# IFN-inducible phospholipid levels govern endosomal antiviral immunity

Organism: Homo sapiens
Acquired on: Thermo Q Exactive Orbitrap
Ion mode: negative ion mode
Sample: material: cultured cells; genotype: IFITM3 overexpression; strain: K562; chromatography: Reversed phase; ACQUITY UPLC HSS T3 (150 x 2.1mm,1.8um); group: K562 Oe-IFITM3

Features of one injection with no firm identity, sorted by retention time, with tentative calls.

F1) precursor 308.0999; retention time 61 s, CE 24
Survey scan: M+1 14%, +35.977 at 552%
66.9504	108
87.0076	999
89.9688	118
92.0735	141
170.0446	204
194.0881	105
[M-H]- of C11H19NO9; best candidate, uncertain: N-acetylneuraminate, CC(=O)NC1C(O)CC(O)(C(=O)O)OC1C(O)C(O)CO. Confidence 0.56.
Peak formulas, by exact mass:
170.0446: C7H8NO4-
87.0076: C3H3O3-
Possible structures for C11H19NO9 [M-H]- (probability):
56% N-acetylneuraminate, CC(=O)NC1C(O)CC(O)(C(=O)O)OC1C(O)C(O)CO
6% Aceneuramic acid, CC(=O)NC(C(O)CC(=O)C(=O)O)C(O)C(O)C(O)CO
38% not listed

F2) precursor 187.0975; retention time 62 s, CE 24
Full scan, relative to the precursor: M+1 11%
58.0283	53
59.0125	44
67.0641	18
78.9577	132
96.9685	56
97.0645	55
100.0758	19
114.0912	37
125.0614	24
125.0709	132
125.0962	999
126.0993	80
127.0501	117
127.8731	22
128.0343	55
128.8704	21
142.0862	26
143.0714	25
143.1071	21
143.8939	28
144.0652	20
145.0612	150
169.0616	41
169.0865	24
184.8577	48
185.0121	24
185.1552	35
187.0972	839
[M-H]- of C9H16O4; best candidate, uncertain: Azelaic acid, O=C(O)CCCCCCCC(=O)O. Confidence 0.55.
Peak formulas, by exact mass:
187.0972: C9H15O4- precursor
125.0962: C8H13O-
59.0125: C2H3O2-
Possible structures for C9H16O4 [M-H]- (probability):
55% Azelaic acid, O=C(O)CCCCCCCC(=O)O
11% 3-ethylheptanedioic acid, CCC(CCCC(=O)O)CC(=O)O
34% not listed

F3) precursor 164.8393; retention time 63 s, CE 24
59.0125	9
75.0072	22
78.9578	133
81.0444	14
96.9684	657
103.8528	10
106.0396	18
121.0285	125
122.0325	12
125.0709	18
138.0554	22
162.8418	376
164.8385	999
Likely inorganic or metal-containing ion. Confidence 0.65.

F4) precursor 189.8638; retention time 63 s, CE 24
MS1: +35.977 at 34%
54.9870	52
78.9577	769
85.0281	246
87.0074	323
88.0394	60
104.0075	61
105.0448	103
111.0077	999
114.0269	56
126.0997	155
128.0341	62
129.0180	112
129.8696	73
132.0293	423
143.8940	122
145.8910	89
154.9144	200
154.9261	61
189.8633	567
Not annotated.

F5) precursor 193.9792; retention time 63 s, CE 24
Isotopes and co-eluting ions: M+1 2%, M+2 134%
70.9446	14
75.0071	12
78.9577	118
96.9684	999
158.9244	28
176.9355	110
Likely inorganic or metal-containing ion. Confidence 0.80.

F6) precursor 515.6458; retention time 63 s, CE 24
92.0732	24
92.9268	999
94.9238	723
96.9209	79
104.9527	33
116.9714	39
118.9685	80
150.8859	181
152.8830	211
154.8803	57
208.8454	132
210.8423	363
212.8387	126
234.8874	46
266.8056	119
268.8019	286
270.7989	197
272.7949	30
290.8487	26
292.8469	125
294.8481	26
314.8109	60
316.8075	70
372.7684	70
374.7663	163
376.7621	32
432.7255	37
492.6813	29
Likely inorganic or metal-containing ion. Confidence 0.80.

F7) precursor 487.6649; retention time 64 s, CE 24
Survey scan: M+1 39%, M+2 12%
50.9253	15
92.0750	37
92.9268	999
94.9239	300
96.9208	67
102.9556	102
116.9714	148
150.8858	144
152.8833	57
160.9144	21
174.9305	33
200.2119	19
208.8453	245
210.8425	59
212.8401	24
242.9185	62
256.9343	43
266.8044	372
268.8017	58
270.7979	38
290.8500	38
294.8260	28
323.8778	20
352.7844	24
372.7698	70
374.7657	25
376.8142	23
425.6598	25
Likely inorganic or metal-containing ion. Confidence 0.65.

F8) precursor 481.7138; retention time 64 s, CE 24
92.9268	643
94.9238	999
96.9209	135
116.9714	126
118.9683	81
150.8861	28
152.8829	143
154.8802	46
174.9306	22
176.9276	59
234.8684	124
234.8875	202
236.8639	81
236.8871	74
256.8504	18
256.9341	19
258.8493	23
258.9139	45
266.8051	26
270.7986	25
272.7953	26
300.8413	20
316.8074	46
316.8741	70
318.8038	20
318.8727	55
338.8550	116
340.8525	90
Likely inorganic or metal-containing ion. Confidence 0.65. The spectrum may be mixed.

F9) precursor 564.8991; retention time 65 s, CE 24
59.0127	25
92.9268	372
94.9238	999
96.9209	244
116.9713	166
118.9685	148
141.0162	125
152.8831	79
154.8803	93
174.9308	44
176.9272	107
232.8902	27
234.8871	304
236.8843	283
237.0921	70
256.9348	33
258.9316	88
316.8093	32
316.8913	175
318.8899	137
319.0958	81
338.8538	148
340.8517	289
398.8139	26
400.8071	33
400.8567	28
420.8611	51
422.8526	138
Likely inorganic or metal-containing ion. Confidence 0.65. The spectrum may be mixed.

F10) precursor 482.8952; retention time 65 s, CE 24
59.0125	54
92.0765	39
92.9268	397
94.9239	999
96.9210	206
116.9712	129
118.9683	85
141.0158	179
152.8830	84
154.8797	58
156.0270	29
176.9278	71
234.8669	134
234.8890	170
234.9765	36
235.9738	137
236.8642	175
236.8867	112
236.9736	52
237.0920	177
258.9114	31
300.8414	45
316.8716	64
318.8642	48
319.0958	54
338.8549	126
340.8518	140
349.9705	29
Likely inorganic or metal-containing ion. Confidence 0.65. The spectrum may be mixed.

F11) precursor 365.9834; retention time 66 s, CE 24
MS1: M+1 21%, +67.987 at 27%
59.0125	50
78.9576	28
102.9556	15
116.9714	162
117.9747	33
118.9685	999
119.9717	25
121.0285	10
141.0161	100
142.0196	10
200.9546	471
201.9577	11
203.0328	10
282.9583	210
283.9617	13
Likely inorganic or metal-containing ion. Confidence 0.65.

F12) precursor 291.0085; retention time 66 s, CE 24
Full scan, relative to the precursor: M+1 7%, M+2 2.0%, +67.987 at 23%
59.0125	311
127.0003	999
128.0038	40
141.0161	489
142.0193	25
Tentative formulas, best first: C10H12O6PS- (score 0.09, explains 100%).

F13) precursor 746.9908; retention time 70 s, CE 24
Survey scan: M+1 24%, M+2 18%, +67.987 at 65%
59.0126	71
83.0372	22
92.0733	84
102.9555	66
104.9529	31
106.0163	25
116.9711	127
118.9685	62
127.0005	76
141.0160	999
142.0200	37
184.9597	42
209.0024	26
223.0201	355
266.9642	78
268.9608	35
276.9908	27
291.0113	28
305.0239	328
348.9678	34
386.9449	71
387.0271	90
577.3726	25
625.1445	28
Likely salt cluster ion: C16H27O20PNa6K-. Confidence 0.73.

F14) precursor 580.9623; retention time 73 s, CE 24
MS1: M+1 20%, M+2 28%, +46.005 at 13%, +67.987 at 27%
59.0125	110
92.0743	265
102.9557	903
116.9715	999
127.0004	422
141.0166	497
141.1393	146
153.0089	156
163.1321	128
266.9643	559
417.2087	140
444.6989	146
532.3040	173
No confident match or formula.

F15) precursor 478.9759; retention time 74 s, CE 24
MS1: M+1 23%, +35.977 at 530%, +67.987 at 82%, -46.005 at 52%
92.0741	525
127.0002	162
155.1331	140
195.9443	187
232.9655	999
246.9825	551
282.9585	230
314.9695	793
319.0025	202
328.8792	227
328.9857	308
Likely inorganic or metal-containing ion. Confidence 0.65.

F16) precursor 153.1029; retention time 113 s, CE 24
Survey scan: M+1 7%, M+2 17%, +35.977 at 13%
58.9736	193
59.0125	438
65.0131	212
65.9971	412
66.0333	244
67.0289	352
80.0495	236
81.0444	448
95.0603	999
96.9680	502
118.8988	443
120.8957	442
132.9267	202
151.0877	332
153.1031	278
No confident match or formula.

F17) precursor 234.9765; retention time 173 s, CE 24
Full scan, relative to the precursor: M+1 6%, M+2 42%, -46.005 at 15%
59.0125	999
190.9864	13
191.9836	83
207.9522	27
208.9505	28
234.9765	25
Tentative formulas, best first: C6H4ClN2O6- (score 0.48, explains 74%).

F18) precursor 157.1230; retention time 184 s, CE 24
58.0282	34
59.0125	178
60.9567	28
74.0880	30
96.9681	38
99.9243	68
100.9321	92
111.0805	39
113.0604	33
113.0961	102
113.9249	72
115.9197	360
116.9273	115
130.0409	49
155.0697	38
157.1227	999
Unknown. The spectrum may be mixed.

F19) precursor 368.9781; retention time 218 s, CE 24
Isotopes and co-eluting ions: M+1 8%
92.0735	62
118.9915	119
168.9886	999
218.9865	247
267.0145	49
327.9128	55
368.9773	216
Tentative formulas, best first: C14H10ClN2O4S2- (score 0.11, explains 81%).
